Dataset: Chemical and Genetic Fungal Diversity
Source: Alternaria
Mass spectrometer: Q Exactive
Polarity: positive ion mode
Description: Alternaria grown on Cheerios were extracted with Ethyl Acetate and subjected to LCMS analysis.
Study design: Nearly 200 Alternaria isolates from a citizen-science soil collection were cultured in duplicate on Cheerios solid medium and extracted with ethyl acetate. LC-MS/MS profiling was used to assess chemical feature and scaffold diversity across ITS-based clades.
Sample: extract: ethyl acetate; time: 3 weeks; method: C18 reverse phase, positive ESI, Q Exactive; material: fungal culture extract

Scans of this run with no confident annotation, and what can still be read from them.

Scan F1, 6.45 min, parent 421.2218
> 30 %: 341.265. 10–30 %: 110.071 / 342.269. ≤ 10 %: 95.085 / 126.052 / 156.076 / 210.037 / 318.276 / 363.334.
[M+Na]+ of C18H38O7S; a weak lead is 2-[2-(2-dodecoxyethoxy)ethoxy]ethyl hydrogen sulfate, CCCCCCCCCCCCOCCOCCOCCOS(=O)(=O)O or something close to it. Likely class: Organic sulfuric acids and derivatives.
Fragment ions: 341.265 C18H38NaO4+
Chance of each structure for C18H38O7S [M+Na]+: 2-[2-(2-dodecoxyethoxy)ethoxy]ethyl hydrogen sulfate, CCCCCCCCCCCCOCCOCCOCCOS(=O)(=O)O (50%) | not listed (50%)

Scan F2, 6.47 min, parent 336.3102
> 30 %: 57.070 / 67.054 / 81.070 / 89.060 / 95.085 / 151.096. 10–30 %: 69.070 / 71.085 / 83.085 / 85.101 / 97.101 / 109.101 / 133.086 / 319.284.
Likely Triethylene Glycol Monododecyl Ether, CCCCCCCCCCCCOCCOCCOCCO or a close isomer (C18H38O4, [M+NH4]+).
Fragment ions: 57.070 C4H9+ | 67.054 C5H7+ | 69.070 C5H9+ | 71.085 C5H11+ | 81.070 C6H9+ | 83.085 C6H11+ | 85.101 C6H13+ | 95.085 C7H11+ | 97.101 C7H13+ | 109.101 C8H13+ | 151.096 C6H15O4+ | 319.284 C18H39O4+
Chance of each structure for C18H38O4 [M+NH4]+: Triethylene Glycol Monododecyl Ether, CCCCCCCCCCCCOCCOCCOCCO (22%) | not listed (78%)

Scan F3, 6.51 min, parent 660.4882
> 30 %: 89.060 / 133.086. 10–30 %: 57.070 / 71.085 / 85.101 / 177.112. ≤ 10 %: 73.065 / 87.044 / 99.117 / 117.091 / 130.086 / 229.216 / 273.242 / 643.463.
[M+NH4]+ of C32H66O12; a weak lead is CCCCCCCCCCOCCOCCOCCOCCOCCOCCOCCOCCOCCOCCOCCO or something close to it. Likely class: Organooxygen compounds.
Fragment ions: 57.070 C4H9+ | 71.085 C5H11+ | 73.065 C4H9O+ | 85.101 C6H13+ | 87.044 C4H7O2+ | 89.060 C4H9O2+ | 117.091 C6H13O2+ | 133.086 C6H13O3+ | 177.112 C8H17O4+ | 229.216 C14H29O2+ | 273.242 C16H33O3+ | 643.463 C32H67O12+
Chance of each structure for C32H66O12 [M+NH4]+: CCCCCCCCCCOCCOCCOCCOCCOCCOCCOCCOCCOCCOCCOCCO (60%) | not listed (40%)

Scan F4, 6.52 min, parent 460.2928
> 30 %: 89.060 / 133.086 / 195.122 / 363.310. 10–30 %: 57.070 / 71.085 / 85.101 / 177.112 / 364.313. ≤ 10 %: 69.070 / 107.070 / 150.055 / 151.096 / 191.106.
[M+NH4]+ of C20H42O8S; a weak lead is CCCCCCCCCCCCOCCOCCOCCOCCOS(=O)(=O)O or something close to it. Likely class: Organic sulfuric acids and derivatives.
Fragment ions: 57.070 C4H9+ | 69.070 C5H9+ | 71.085 C5H11+ | 85.101 C6H13+ | 89.060 C4H9O2+ | 107.070 C4H11O3+ | 133.086 C6H13O3+ | 150.055 C8H8NO2+ | 151.096 C6H15O4+ | 177.112 C8H17O4+ | 191.106 C12H15O2+ | 195.122 C8H19O5+ | 363.310 C20H43O5+
Chance of each structure for C20H42O8S [M+NH4]+: CCCCCCCCCCCCOCCOCCOCCOCCOS(=O)(=O)O (56%) | not listed (44%)

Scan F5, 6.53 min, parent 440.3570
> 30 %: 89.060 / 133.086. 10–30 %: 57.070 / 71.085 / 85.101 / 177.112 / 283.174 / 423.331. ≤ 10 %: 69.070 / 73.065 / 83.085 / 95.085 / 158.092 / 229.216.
[M+NH4]+ of C22H46O7; a weak lead is CCCCCCCCCCOCCOCCOCCOCCOCCOCCO or something close to it. Likely class: Organooxygen compounds.
Fragment ions: 57.070 C4H9+ | 69.070 C5H9+ | 71.085 C5H11+ | 73.065 C4H9O+ | 83.085 C6H11+ | 85.101 C6H13+ | 89.060 C4H9O2+ | 95.085 C7H11+ | 133.086 C6H13O3+ | 177.112 C8H17O4+ | 229.216 C14H29O2+ | 283.174 C12H27O7+ | 423.331 C22H47O7+
Chance of each structure for C22H46O7 [M+NH4]+: CCCCCCCCCCOCCOCCOCCOCCOCCOCCO (63%) | CC(C)CCCCCCCOCCOCCOCCOCCOCCOCCO (6%) | not listed (31%)

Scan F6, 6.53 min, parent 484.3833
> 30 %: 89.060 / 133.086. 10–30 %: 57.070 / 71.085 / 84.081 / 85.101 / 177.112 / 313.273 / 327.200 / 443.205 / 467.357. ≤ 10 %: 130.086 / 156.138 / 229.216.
[M+NH4]+ of C24H50O8; a weak lead is CCCCCCCCCCOCCOCCOCCOCCOCCOCCOCCO or something close to it. Likely class: Organooxygen compounds.
Fragment ions: 57.070 C4H9+ | 71.085 C5H11+ | 85.101 C6H13+ | 89.060 C4H9O2+ | 133.086 C6H13O3+ | 156.138 C9H18NO+ | 177.112 C8H17O4+ | 229.216 C14H29O2+ | 327.200 C14H31O8+ | 467.357 C24H51O8+
Chance of each structure for C24H50O8 [M+NH4]+: CCCCCCCCCCOCCOCCOCCOCCOCCOCCOCCO (66%) | not listed (34%)

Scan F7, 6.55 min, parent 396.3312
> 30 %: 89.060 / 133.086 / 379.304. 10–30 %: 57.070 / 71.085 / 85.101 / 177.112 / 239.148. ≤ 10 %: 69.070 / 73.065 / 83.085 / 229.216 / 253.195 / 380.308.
[M+NH4]+ of C20H42O6; a weak lead is 2-[2-[2-[2-(2-decoxyethoxy)ethoxy]ethoxy]ethoxy]ethanol, CCCCCCCCCCOCCOCCOCCOCCOCCO or something close to it. Likely class: Organooxygen compounds.
Fragment ions: 57.070 C4H9+ | 69.070 C5H9+ | 71.085 C5H11+ | 73.065 C4H9O+ | 83.085 C6H11+ | 85.101 C6H13+ | 89.060 C4H9O2+ | 133.086 C6H13O3+ | 177.112 C8H17O4+ | 239.148 C10H23O6+ | 379.304 C20H43O6+
Chance of each structure for C20H42O6 [M+NH4]+: 2-[2-[2-[2-(2-decoxyethoxy)ethoxy]ethoxy]ethoxy]ethanol, CCCCCCCCCCOCCOCCOCCOCCOCCO (52%) | CCCCC(C)CCCCOCCOCCOCCOCCOCCO (6%) | CCCCCCC(C)CCOCCOCCOCCOCCOCCO (5%) | CC(C)CCCCCCCOCCOCCOCCOCCOCCO (4%) | CCCCCC(C)CCCOCCOCCOCCOCCOCCO (4%) | not listed (29%)

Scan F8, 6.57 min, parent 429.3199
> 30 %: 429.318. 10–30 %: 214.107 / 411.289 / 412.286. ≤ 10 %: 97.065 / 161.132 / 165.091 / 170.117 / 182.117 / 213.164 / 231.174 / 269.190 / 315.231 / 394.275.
Low-mass fragments fit 170.117 C9H16NO2+, 161.132 C12H17+, 97.065 C6H9O+.

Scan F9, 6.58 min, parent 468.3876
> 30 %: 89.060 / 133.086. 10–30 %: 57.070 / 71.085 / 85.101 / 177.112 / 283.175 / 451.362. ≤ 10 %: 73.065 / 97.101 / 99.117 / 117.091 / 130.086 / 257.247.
[M+NH4]+ of C24H50O7; a weak lead is Hexaethylene glycol monododecyl ether, CCCCCCCCCCCCOCCOCCOCCOCCOCCOCCO or something close to it. Likely class: Organooxygen compounds.
Fragment ions: 57.070 C4H9+ | 71.085 C5H11+ | 73.065 C4H9O+ | 85.101 C6H13+ | 257.247 C16H33O2+ | 283.175 C12H27O7+ | 451.362 C24H51O7+
Chance of each structure for C24H50O7 [M+NH4]+: Hexaethylene glycol monododecyl ether, CCCCCCCCCCCCOCCOCCOCCOCCOCCOCCO (57%) | not listed (43%)

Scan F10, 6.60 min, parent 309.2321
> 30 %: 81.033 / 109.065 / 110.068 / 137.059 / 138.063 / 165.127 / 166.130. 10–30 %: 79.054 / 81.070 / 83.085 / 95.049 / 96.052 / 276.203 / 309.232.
Low-mass fragments fit 109.065 C7H9O+, 95.049 C6H7O+, 83.085 C6H11+, 81.070 C6H9+, 81.033 C5H5O+, 79.054 C6H7+.

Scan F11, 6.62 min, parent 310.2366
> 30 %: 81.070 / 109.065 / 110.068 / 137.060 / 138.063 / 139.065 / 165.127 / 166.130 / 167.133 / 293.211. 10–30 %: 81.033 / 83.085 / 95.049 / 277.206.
Likely formula C18H28O3 ([M+NH4]+, ion C18H32NO3+).
Fragment ions: 81.033 C5H5O+ | 81.070 C6H9+ | 83.085 C6H11+ | 95.049 C6H7O+ | 109.065 C7H9O+ | 137.060 C8H9O2+ | 165.127 C11H17O+ | 293.211 C18H29O3+

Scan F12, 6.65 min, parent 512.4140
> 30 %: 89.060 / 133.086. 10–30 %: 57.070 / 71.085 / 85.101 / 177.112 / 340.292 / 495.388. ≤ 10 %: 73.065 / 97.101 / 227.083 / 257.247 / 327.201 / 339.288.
[M+NH4]+ of C26H54O8; a weak lead is Dodecylheptaglycol, CCCCCCCCCCCCOCCOCCOCCOCCOCCOCCOCCO or something close to it. Likely class: Organooxygen compounds.
Fragment ions: 57.070 C4H9+ | 71.085 C5H11+ | 73.065 C4H9O+ | 85.101 C6H13+ | 89.060 C4H9O2+ | 97.101 C7H13+ | 133.086 C6H13O3+ | 177.112 C8H17O4+ | 257.247 C16H33O2+ | 327.201 C14H31O8+ | 495.388 C26H55O8+
Chance of each structure for C26H54O8 [M+NH4]+: Dodecylheptaglycol, CCCCCCCCCCCCOCCOCCOCCOCCOCCOCCOCCO (52%) | not listed (48%)

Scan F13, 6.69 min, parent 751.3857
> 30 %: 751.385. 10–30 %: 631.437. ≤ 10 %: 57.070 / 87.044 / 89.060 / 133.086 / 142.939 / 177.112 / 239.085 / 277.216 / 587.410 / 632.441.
Low-mass fragments fit 133.086 C6H13O3+, 89.060 C4H9O2+, 57.070 C4H9+.

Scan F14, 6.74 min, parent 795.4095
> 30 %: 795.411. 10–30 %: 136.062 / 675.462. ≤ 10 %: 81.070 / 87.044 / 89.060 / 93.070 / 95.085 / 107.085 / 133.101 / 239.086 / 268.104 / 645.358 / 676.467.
Low-mass fragments fit 136.062 C5H6N5+, 89.060 C4H9O2+, 81.070 C6H9+. Commonly read as 136.062 (protonated adenine), 89.060 (polyethylene glycol unit), though other structures fit.

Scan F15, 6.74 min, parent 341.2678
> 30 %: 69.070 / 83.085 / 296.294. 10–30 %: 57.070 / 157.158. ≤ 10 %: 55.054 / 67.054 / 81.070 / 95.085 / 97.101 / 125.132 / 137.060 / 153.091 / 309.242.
Likely formula C20H36O4 ([M+H]+, ion C20H37O4+).
Fragment ions: 55.054 C4H7+ | 57.070 C4H9+ | 67.054 C5H7+ | 69.070 C5H9+ | 83.085 C6H11+ | 97.101 C7H13+ | 125.132 C9H17+ | 157.158 C10H21O+ | 309.242 C19H33O3+
